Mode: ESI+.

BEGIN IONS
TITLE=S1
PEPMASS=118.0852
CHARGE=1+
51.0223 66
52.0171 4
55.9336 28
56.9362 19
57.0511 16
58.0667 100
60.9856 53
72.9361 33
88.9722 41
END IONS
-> Tentative composition C5H12NO2+. Much of the strong signal is not assigned to this ion. It comes off at 43 s.

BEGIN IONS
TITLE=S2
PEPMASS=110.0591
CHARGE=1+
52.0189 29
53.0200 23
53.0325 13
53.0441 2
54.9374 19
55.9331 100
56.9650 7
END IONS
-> Ion C6H8NO+, likely [M+H]+ of C6H7NO; structure open. Much of the strong signal is not assigned to this ion. It comes off at 33 s.

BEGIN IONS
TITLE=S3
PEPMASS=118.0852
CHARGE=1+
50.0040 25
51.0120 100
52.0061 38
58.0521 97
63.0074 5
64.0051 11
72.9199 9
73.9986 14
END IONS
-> Composition C5H12NO2+; not identified further. A better scan would help confirm this. Much of the strong signal is not assigned to this ion. It comes off at 54 s.

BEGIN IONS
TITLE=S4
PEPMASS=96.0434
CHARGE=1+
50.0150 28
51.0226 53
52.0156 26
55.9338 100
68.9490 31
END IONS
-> Neutral losses: CH3NO to 51.0226. Tentative composition C5H6NO+. Much of the strong signal is not assigned to this ion. It comes off at 26 s.

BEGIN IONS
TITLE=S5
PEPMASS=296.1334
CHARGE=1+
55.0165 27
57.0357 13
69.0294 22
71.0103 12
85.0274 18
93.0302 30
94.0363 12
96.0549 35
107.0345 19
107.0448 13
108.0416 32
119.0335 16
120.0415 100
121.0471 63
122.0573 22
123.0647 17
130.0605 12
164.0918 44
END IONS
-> Neutral losses: C5H8O4 to 164.0918. Likely N6,N6-Dimethyladenosine, CN(C)c1ncnc2c1ncn2C1OC(CO)C(O)C1O (C12H17N5O4, [M+H]+). It comes off at 48 s.
Chance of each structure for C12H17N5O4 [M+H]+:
  N6,N6-Dimethyladenosine, CN(C)c1ncnc2c1ncn2C1OC(CO)C(O)C1O: 79%
  something else: 21%

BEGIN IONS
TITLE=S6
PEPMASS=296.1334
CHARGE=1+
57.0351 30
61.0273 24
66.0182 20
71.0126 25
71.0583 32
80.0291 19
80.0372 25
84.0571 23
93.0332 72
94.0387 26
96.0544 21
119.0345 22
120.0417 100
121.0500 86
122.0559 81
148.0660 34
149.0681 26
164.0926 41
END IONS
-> Neutral losses: C5H8O4 to 164.0926. Likely N6,N6-Dimethyladenosine, CN(C)c1ncnc2c1ncn2C1OC(CO)C(O)C1O (C12H17N5O4, [M+H]+). It comes off at 46 s.
Chance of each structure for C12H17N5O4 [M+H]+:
  N6,N6-Dimethyladenosine, CN(C)c1ncnc2c1ncn2C1OC(CO)C(O)C1O: 73%
  something else: 27%

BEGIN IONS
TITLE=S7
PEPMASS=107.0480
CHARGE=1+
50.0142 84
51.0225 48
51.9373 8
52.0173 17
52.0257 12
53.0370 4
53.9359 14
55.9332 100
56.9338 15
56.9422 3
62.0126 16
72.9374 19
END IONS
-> Composition C7H7O+; not identified further. A better scan would help confirm this. Much of the strong signal is not assigned to this ion. It comes off at 44 s.

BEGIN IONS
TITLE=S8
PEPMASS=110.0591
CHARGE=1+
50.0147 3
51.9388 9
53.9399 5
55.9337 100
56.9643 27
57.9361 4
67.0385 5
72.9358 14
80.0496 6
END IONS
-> Tentative composition C6H8NO+. Much of the strong signal is not assigned to this ion. It comes off at 28 s.

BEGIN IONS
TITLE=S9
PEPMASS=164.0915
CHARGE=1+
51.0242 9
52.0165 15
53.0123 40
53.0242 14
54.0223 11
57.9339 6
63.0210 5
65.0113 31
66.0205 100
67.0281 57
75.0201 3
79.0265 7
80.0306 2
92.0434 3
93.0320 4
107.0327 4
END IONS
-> Likely 6-dimethylaminopurine, CN(C)c1ncnc2nc[nH]c12 (C7H9N5, [M+H]+). It comes off at 46 s.
Chance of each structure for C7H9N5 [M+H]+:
  6-dimethylaminopurine, CN(C)c1ncnc2nc[nH]c12: 87%
  something else: 13%

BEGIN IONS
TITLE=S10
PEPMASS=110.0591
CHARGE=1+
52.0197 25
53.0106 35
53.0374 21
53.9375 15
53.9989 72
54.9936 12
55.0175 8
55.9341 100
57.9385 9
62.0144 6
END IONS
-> Tentative composition C6H8NO+. Much of the strong signal is not assigned to this ion. It comes off at 32 s.

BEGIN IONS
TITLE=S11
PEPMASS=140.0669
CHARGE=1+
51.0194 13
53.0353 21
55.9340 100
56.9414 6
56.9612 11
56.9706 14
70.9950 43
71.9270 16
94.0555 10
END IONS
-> Composition C5H11NNaO2+; not identified further. Another ion of the same compound would help confirm this. Much of the strong signal is not assigned to this ion. It comes off at 39 s.

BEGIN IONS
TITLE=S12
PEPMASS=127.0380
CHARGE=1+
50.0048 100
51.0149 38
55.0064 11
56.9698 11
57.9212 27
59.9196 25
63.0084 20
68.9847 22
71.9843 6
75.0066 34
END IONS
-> Tentative composition C6H7O3+. A better scan would help confirm this. Much of the strong signal is not assigned to this ion. It comes off at 52 s.

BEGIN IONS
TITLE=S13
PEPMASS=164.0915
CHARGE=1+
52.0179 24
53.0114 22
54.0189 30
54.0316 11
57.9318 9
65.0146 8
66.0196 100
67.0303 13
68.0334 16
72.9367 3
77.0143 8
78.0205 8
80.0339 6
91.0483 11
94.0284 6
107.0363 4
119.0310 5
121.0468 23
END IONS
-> Likely 6-dimethylaminopurine, CN(C)c1ncnc2nc[nH]c12 (C7H9N5, [M+H]+). A better scan would help confirm this. It comes off at 47 s.
Chance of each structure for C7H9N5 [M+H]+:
  6-dimethylaminopurine, CN(C)c1ncnc2nc[nH]c12: 82%
  something else: 18%

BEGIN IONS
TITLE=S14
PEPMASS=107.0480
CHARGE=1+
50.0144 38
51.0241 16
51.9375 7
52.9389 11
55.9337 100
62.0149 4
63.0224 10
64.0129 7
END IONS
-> Composition C7H7O+; not identified further. A better scan would help confirm this. Much of the strong signal is not assigned to this ion. It comes off at 44 s.

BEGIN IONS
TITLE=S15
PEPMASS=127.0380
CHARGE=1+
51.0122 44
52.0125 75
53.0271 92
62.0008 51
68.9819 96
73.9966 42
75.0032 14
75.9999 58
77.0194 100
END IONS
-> Tentative composition C6H7O3+. A better scan would help confirm this. Much of the strong signal is not assigned to this ion. It comes off at 53 s.

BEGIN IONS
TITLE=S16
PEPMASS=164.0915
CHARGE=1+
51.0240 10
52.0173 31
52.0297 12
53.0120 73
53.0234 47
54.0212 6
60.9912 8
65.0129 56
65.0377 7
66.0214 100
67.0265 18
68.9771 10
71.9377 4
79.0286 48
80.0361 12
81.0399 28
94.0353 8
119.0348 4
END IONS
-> Likely 6-dimethylaminopurine, CN(C)c1ncnc2nc[nH]c12 (C7H9N5, [M+H]+). It comes off at 45 s.
Chance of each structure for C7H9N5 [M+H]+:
  6-dimethylaminopurine, CN(C)c1ncnc2nc[nH]c12: 85%
  something else: 15%

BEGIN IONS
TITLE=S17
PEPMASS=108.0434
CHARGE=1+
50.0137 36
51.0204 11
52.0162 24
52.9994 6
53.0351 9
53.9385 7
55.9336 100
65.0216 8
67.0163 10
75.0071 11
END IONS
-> Composition C6H6NO+; not identified further. A better scan would help confirm this. Much of the strong signal is not assigned to this ion. It comes off at 26 s.

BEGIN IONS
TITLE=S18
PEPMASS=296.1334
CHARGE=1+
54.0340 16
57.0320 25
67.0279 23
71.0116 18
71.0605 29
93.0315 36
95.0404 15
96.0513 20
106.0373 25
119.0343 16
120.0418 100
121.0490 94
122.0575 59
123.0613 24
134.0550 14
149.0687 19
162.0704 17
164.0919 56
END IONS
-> Neutral losses: C5H8O4 to 164.0919. Likely N6,N6-Dimethyladenosine, CN(C)c1ncnc2c1ncn2C1OC(CO)C(O)C1O (C12H17N5O4, [M+H]+). It comes off at 47 s.
Chance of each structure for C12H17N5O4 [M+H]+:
  N6,N6-Dimethyladenosine, CN(C)c1ncnc2c1ncn2C1OC(CO)C(O)C1O: 74%
  something else: 26%

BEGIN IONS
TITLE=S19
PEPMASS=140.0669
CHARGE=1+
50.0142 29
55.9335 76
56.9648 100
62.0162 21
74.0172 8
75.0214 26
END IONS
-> Tentative composition C5H11NNaO2+. Another ion of the same compound would help confirm this. Much of the strong signal is not assigned to this ion. It comes off at 34 s.

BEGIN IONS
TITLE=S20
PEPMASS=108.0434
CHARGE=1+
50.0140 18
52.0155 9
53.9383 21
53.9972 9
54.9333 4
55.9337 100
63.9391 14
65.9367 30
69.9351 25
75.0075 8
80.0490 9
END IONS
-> Tentative composition C6H6NO+. A better scan would help confirm this. Much of the strong signal is not assigned to this ion. It comes off at 29 s.

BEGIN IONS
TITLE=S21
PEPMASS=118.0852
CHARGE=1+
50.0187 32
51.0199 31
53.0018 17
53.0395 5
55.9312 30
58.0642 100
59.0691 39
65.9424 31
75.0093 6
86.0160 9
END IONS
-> Neutral losses: C2H4O2 to 58.0642. Composition C5H12NO2+; not identified further. Much of the strong signal is not assigned to this ion. It comes off at 32 s.

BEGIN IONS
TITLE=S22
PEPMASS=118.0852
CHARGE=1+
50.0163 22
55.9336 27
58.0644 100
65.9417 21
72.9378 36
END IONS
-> Neutral losses: C2H4O2 to 58.0644. Tentative composition C5H12NO2+. It comes off at 49 s.

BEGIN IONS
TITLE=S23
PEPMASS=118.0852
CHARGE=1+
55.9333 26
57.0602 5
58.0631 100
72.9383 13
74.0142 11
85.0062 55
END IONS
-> Tentative composition C5H12NO2+. Much of the strong signal is not assigned to this ion. It comes off at 49 s.

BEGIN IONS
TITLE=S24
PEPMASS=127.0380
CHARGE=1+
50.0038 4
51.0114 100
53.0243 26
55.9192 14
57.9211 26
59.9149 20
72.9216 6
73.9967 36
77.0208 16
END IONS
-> Tentative composition C6H7O3+. Much of the strong signal is not assigned to this ion. It comes off at 54 s.

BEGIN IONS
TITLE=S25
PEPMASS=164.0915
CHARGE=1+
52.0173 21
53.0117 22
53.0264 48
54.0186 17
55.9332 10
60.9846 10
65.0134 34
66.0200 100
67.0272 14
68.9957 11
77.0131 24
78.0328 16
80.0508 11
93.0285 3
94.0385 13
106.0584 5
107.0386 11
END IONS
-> Likely 6-dimethylaminopurine, CN(C)c1ncnc2nc[nH]c12 (C7H9N5, [M+H]+). It comes off at 48 s.
Chance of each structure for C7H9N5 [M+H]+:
  6-dimethylaminopurine, CN(C)c1ncnc2nc[nH]c12: 84%
  something else: 16%

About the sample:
Organism: Antarctic bacteria
MS platform: Agilent QTOF
Medium: IMA
Dataset: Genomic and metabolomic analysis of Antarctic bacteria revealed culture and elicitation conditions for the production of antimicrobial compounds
